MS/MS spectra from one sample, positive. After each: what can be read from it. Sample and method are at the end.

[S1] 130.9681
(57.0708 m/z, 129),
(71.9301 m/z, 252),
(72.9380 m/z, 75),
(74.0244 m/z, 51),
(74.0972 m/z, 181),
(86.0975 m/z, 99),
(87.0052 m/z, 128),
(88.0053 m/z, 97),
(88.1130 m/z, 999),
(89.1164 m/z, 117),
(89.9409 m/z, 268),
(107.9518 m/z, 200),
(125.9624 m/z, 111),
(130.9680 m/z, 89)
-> Likely inorganic or metal-containing ion. RT 3.1 min.

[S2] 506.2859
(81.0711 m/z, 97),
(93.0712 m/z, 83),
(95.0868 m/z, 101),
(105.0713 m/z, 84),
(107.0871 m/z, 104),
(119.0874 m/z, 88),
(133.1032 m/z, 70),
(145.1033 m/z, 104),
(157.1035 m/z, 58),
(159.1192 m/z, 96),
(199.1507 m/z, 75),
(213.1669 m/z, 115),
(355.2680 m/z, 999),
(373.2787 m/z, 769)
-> Low-mass fragments fit 95.0868 C7H11+, 81.0711 C6H9+. Formula: undetermined. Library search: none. RT 6.2 min.

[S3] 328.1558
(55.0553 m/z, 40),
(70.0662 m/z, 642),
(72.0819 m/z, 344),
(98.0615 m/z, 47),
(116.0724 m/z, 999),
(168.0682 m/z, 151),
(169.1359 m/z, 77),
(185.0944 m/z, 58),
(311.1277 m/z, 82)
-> Low-mass fragments fit 72.0819 C4H10N+, 70.0662 C4H8N+. Formula: undetermined. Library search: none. RT 3.9 min.

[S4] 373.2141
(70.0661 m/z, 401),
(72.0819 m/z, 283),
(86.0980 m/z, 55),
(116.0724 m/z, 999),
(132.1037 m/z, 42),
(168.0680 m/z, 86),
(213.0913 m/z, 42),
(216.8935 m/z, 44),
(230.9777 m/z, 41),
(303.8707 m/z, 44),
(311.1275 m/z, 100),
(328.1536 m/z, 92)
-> Low-mass fragments fit 72.0819 C4H10N+, 70.0661 C4H8N+. Formula: undetermined. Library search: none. RT 3.9 min.

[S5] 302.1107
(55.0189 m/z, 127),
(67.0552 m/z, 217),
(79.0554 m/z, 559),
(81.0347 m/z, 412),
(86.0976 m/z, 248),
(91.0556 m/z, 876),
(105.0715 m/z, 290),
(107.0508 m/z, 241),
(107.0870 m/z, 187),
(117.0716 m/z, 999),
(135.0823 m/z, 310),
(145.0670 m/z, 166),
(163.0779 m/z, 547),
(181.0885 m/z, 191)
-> Low-mass fragments fit 86.0976 C5H12N+, 81.0347 C5H5O+, 79.0554 C6H7+, 67.0552 C5H7+, 55.0189 C3H3O+. Formula: undetermined. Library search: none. RT 3.5 min.

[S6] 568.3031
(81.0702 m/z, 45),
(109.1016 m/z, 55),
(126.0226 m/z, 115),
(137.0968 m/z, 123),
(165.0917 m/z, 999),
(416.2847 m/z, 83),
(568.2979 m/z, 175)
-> Low-mass fragments fit 137.0968 C9H13O+, 109.1016 C8H13+. Candidate ion formulas, none certain: C29H47NO8P+ (100% of fragment height). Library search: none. RT 8.1 min.

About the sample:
Organism or sample type: Mus musculus
MS platform: Q Exactive
Title: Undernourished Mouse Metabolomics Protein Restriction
